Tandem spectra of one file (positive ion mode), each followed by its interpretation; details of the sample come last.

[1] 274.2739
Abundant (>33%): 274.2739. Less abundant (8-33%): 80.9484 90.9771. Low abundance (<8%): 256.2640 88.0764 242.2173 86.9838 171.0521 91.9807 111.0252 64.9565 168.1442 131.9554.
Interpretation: The ion is C16H36NO2+. Elutes at 5.1 min.

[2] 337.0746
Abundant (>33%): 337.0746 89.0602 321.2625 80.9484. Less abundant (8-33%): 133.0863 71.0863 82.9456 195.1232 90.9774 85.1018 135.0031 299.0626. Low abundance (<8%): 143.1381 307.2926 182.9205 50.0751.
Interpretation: By mass alone: 133.0863 C6H13O3+, 89.0602 C4H9O2+, 85.1018 C6H13+, 71.0863 C5H11+. Commonly read as 133.0863 (polyethylene glycol unit), 89.0602 (polyethylene glycol unit), though other structures fit. Elutes at 5.1 min.

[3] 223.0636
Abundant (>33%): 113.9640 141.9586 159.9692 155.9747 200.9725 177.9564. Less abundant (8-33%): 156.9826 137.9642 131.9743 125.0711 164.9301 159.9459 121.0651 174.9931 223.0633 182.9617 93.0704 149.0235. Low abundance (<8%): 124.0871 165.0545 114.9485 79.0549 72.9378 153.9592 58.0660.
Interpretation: Reads as inorganic or metal-containing ion. Estimated probability 0.80. Elutes at 5.1 min.

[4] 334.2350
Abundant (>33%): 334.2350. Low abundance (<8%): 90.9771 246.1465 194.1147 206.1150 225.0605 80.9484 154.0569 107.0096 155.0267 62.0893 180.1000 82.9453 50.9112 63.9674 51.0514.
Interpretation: The ion is C18H33NNaO3+. This ion alone may not settle the call. Elutes at 5.1 min.

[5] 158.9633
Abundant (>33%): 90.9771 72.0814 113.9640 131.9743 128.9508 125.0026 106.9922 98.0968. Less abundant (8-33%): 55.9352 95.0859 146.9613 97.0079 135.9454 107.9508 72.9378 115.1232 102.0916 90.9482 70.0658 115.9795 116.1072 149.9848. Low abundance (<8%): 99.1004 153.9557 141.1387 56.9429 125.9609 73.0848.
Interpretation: No annotation. Elutes at 5.1 min.

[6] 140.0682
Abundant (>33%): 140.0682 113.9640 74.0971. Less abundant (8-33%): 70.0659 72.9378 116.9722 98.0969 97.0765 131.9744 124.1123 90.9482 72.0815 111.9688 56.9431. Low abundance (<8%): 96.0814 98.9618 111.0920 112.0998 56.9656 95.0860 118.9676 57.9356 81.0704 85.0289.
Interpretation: By mass alone: 72.0815 C4H10N+, 70.0659 C4H8N+. Commonly read as 70.0659 (proline immonium), though other structures fit. Elutes at 5.1 min.

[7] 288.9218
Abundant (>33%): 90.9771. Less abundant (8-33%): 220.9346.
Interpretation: Reads as inorganic or metal-containing ion. Estimated probability 0.65. Elutes at 5.1 min.

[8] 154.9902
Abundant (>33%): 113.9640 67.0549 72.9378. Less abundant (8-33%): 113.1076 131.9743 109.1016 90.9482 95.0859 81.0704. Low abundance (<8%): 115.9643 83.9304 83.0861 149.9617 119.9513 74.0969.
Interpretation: Probably not a sample metabolite as such: iron adduct ion, FeC4H7N2O+. Estimated probability 0.94. Elutes at 5.2 min.

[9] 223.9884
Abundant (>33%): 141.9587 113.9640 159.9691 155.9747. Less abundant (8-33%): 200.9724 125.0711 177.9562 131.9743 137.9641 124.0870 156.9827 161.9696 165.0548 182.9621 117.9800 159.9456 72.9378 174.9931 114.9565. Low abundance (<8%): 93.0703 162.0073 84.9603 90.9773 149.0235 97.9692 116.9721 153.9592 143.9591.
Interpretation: Reads as inorganic or metal-containing ion. Estimated probability 0.80. Elutes at 5.2 min.

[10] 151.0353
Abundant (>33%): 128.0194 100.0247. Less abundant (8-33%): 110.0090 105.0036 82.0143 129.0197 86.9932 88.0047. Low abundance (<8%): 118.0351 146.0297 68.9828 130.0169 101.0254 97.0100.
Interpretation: Probably not a sample metabolite as such: magnesium adduct ion, MgC5H7N2O2+. Estimated probability 0.79. Elutes at 5.2 min.

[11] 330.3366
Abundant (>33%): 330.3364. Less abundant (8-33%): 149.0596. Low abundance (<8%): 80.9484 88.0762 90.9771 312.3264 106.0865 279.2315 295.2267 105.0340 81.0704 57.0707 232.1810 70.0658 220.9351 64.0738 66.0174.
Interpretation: The ion is C20H44NO2+. Elutes at 5.2 min.

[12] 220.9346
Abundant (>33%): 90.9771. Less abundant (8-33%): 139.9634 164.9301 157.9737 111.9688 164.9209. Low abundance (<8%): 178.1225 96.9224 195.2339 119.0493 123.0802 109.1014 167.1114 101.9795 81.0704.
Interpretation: Reads as inorganic or metal-containing ion. Estimated probability 0.80. Elutes at 5.2 min.

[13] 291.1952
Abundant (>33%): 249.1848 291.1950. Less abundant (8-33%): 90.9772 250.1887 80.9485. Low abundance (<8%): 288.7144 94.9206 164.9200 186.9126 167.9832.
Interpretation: The ion is C18H27O3+. A better scan would help confirm this. Estimated probability 0.91. Elutes at 5.2 min.
Peak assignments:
- 249.1848 C16H25O2+ loss of C2H2O
- 291.1950 precursor

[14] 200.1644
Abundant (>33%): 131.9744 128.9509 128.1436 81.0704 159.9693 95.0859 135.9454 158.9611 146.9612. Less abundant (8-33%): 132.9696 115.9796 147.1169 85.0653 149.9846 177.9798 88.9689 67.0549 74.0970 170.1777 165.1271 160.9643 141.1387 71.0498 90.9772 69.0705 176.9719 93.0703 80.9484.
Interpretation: Best ion formula, uncertain: C11H22NO2+. A better scan would help confirm this. Much of the strong signal is not assigned to this ion. Elutes at 5.2 min.

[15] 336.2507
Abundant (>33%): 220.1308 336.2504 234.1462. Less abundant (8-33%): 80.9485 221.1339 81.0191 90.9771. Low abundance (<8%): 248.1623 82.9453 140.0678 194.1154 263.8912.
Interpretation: Likely formula C18H35NO3 ([M+Na]+, ion C18H35NNaO3+). A better scan would help confirm this. Estimated probability 0.87. Elutes at 5.3 min.
Peak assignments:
- 140.0678 C5H11NNaO2+
- 194.1154 C9H17NNaO2+
- 220.1308 C11H19NNaO2+
- 234.1462 C12H21NNaO2+
- 248.1623 C13H23NNaO2+ loss of C5H12O
- 336.2504 precursor

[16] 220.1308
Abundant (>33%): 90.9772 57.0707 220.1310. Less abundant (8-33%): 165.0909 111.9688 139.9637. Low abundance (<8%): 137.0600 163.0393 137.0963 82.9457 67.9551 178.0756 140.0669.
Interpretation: Reads as inorganic or metal-containing ion. A better scan would help confirm this. Estimated probability 0.78. Elutes at 5.3 min.

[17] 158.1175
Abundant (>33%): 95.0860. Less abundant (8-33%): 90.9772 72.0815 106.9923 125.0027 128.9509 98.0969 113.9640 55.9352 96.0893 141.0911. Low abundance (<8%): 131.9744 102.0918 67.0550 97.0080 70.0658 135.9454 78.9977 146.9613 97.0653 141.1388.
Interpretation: Likely formula C8H12O2 ([M+NH4]+, ion C8H16NO2+). Estimated probability 0.88. Elutes at 5.3 min.
Peak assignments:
- 67.0550 C5H7+ loss of C3H9NO2
- 95.0860 C7H11+ loss of CH5NO2
- 97.0653 C6H9O+ loss of C2H7NO
- 141.0911 C8H13O2+ loss of NH3

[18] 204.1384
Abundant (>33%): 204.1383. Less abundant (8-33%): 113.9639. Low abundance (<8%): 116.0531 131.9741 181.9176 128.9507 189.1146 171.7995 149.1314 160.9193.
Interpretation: Best ion formula, uncertain: C13H18NO+. Elutes at 5.4 min.

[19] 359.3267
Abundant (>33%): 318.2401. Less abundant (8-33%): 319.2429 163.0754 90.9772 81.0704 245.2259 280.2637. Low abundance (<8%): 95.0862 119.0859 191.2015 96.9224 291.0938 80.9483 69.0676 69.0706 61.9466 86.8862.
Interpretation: By mass alone: 119.0859 C9H11+, 95.0862 C7H11+, 81.0704 C6H9+. Elutes at 5.4 min.

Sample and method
Mass spectrometer: Q Exactive
Study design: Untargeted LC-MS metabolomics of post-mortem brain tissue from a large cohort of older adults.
Run type: blank
Dataset: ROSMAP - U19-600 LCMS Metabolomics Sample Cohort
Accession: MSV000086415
